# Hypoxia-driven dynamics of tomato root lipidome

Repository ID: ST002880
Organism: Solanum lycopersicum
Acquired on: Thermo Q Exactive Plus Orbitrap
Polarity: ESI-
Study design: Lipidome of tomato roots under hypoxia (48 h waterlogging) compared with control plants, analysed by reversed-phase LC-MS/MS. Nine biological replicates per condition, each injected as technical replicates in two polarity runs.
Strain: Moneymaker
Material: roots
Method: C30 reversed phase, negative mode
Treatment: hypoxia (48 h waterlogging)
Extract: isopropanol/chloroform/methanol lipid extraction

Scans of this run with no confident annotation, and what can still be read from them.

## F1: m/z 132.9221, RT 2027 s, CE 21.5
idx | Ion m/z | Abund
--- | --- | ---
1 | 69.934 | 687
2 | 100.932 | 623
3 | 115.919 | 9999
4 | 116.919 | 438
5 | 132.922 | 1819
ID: Likely inorganic or metal-containing ion. This scan alone may not settle the call.

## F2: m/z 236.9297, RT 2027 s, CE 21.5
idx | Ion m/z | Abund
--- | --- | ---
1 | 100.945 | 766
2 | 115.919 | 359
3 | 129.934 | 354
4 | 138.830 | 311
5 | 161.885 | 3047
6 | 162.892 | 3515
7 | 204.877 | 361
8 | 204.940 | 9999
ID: Likely inorganic or metal-containing ion.

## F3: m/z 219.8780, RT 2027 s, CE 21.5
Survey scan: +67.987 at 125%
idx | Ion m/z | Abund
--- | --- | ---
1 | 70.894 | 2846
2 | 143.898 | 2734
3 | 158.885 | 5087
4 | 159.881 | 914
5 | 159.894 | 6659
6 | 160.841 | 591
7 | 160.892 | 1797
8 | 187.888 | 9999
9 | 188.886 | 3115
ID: Likely inorganic or metal-containing ion.

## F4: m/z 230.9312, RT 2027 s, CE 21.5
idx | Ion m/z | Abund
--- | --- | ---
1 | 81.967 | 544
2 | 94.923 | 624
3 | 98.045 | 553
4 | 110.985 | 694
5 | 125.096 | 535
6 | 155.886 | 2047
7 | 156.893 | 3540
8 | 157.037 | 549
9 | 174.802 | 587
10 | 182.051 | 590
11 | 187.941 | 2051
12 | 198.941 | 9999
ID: Likely inorganic or metal-containing ion.

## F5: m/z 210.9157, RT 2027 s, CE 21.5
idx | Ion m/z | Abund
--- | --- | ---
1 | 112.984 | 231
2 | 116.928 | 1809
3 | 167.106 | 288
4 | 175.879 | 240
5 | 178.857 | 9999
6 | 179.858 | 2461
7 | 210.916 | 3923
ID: Likely inorganic or metal-containing ion. The spectrum may be mixed.

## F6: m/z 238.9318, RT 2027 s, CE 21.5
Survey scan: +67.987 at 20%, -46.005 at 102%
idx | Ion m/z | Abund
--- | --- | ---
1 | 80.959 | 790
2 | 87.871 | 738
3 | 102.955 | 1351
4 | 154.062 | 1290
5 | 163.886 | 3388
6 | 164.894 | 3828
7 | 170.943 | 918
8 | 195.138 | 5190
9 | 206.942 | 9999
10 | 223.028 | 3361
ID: Likely inorganic or metal-containing ion.

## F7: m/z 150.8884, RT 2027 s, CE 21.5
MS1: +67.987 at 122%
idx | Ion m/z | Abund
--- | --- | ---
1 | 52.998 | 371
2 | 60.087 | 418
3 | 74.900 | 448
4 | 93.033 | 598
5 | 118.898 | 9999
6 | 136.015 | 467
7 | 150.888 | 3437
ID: Likely inorganic or metal-containing ion. This scan alone may not settle the call.

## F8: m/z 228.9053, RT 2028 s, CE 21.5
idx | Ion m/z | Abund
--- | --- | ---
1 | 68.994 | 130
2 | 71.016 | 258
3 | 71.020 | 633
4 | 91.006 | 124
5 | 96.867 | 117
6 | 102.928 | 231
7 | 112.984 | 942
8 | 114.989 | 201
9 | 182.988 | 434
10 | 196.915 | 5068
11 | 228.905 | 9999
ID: Likely inorganic or metal-containing ion.
